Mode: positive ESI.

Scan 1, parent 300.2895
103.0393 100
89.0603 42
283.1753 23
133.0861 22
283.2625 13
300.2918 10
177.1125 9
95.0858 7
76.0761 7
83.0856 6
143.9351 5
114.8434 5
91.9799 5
Ion formula C18H38NO2+; adduct and structure open. This scan alone may not settle the call. Some main peaks are unassigned, so the spectrum may be mixed. Observed at 11.0 min.

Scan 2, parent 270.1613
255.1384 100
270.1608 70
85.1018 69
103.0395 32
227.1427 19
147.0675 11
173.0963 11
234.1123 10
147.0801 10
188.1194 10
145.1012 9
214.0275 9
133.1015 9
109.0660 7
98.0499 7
Ion formula probably C16H20N3O+. Observed at 11.0 min.

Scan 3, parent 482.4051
89.0602 100
133.0860 66
283.1751 49 C12H27O7+ (loss of C13H29N)
177.1122 17
239.1486 4
195.1226 4
85.1019 4
Ion C25H56NO7+, likely [M+NH4]+ of C25H52O7; structure open. Likely class: Organooxygen compounds. Observed at 11.0 min.
Chance of each structure for C25H52O7 [M+NH4]+: CCCCCCCCCCCCCOCCOCCOCCOCCOCCOCCO (27%); CCCCCCCCCCCC(C)OCCOCCOCCOCCOCCOCCO (in silico) (8%); not listed (65%)

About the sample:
Source given for the study: environmental samples
Mass spectrometer: Q Exactive
Preparation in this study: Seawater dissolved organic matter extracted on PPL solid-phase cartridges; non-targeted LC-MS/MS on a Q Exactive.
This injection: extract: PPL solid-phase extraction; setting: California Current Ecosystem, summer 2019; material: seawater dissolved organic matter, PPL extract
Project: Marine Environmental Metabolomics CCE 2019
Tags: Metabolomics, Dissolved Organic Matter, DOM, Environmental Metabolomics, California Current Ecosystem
